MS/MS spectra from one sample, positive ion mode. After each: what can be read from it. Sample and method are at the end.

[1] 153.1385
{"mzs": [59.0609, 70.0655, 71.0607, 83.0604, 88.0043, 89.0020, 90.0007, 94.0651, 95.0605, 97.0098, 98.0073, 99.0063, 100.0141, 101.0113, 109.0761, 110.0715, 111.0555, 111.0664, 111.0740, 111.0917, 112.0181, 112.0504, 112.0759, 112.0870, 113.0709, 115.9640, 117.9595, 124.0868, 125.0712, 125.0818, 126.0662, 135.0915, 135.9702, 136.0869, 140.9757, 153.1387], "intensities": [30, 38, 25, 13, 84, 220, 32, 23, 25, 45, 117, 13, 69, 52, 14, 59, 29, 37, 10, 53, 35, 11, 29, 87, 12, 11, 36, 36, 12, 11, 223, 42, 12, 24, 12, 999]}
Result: Tentative composition C9H17N2+. This scan alone may not settle the call. tR 7.3 min.

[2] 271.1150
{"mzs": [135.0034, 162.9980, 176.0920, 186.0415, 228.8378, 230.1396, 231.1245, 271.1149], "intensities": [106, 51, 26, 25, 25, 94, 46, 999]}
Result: Likely inorganic or metal-containing ion. This scan alone may not settle the call. Confidence 0.78. tR 7.3 min.

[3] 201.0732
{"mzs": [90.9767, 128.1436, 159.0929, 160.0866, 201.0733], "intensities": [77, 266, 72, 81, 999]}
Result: Tentative composition C8H10N4NaO+. Another ion of the same compound would help confirm this. tR 7.3 min.

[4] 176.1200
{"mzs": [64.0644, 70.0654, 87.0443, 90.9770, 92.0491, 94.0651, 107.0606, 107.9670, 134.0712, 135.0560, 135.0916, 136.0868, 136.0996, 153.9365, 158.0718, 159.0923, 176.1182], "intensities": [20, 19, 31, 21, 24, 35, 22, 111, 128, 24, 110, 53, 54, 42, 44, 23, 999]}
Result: Tentative composition C10H14N3+. Confidence 0.89. tR 7.3 min.
Peaks: 70.0654 C4H8N+ loss of C6H6N2; 92.0491 C6H6N+ loss of C4H8N2; 94.0651 C6H8N+ loss of C4H6N2; 107.0606 C6H7N2+ loss of C4H7N; 134.0712 C7H8N3+ loss of C3H6; 135.0916 C8H11N2+ loss of C2H3N; 136.0868 C7H10N3+ loss of C3H4; 136.0996 C8H12N2+•; 159.0923 C10H11N2+ loss of NH3; 176.1182 C10H14N3+ precursor

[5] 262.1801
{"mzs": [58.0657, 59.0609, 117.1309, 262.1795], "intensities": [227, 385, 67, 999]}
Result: Tentative composition C16H24NO2+. This scan alone may not settle the call. tR 7.3 min.

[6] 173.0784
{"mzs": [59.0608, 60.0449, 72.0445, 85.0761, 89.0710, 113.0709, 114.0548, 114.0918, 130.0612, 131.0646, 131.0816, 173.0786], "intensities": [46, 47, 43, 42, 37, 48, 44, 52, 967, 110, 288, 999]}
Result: Low-mass fragments fit 131.0816 C5H11N2O2+. tR 7.4 min.

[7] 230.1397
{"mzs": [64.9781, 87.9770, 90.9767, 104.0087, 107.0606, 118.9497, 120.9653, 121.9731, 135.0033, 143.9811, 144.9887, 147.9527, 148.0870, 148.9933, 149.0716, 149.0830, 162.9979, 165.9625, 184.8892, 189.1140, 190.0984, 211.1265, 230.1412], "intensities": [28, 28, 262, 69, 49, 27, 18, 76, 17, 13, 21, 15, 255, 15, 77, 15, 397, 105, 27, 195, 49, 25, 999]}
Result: Tentative composition C12H16N5+. This scan alone may not settle the call. tR 7.4 min.

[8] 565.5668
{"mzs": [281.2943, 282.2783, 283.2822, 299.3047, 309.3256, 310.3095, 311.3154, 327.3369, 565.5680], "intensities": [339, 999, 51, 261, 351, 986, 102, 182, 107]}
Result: Likely N-[2-(hexadecanoylamino)ethyl]octadecanamide, CCCCCCCCCCCCCCCCCC(=O)NCCNC(=O)CCCCCCCCCCCCCCC or a close isomer (C36H72N2O2, [M+H]+). Likely class: Fatty Acyls. Confidence 0.73. tR 7.4 min.
Chance of each structure for C36H72N2O2 [M+H]+: N-[2-(hexadecanoylamino)ethyl]octadecanamide, CCCCCCCCCCCCCCCCCC(=O)NCCNC(=O)CCCCCCCCCCCCCCC 0.73; something else 0.27
Peaks: 281.2943 C18H37N2+; 282.2783 C18H36NO+; 299.3047 C18H39N2O+; 309.3256 C20H41N2+; 310.3095 C20H40NO+; 327.3369 C20H43N2O+; 565.5680 C36H73N2O2+ precursor

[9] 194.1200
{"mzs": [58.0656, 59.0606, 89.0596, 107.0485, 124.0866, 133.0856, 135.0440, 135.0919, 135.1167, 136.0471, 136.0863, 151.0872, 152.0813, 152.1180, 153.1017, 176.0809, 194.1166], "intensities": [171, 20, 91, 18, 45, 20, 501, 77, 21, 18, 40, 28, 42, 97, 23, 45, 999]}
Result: Ion C11H16NO2+, likely [M+H]+ of C11H15NO2; structure open. Confidence 0.88. tR 7.4 min.
Peaks: 58.0656 C3H8N+ loss of C8H8O2; 135.0440 C8H7O2+ loss of C3H9N; 135.1167 C10H15+ loss of CHNO2; 194.1166 C11H16NO2+ precursor

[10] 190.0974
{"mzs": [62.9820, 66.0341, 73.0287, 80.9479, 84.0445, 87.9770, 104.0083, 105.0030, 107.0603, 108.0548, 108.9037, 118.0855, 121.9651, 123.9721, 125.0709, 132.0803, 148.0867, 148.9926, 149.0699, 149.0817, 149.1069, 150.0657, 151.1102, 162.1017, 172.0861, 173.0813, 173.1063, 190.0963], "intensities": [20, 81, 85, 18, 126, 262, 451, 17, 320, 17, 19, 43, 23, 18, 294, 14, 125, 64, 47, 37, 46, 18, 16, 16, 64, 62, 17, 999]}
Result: Tentative composition C10H12N3O+. tR 7.4 min.

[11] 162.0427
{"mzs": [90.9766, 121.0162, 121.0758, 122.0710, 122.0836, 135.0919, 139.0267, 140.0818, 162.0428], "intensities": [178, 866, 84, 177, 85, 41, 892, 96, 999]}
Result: No confident match or formula. tR 7.5 min.

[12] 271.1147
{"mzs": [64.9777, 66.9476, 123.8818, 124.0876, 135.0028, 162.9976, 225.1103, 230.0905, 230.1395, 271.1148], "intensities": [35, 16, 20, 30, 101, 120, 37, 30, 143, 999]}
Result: Likely inorganic or metal-containing ion. This scan alone may not settle the call. Confidence 0.78. tR 7.5 min.

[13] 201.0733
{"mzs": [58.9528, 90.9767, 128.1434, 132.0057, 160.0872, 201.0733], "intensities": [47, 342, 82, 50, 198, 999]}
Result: Tentative composition C8H10N4NaO+. Another ion of the same compound would help confirm this. tR 7.5 min.

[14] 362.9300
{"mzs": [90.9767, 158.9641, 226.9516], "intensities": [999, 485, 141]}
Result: Probably not a sample metabolite as such: salt cluster ion, C2H9O10SNa6+. Confidence 0.97. tR 7.5 min.

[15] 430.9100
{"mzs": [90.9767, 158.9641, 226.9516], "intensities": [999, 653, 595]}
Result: Likely inorganic or metal-containing ion. Confidence 0.80. tR 7.5 min.

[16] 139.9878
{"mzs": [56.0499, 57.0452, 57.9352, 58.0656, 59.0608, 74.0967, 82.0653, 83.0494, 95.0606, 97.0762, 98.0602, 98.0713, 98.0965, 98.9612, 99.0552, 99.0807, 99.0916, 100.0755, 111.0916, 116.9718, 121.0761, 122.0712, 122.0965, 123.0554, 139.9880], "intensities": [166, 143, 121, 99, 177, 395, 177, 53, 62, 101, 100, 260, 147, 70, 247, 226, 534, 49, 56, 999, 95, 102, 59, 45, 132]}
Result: Probably not a sample metabolite as such: nickel adduct ion, NiC4H6N2+. Confidence 0.60. tR 7.5 min.

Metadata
Source given for the study: environmental samples
Instrument: Q Exactive
Preparation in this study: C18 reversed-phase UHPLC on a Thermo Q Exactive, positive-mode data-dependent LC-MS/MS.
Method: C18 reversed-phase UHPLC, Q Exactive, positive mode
Study: EMP 500 Metabolomics
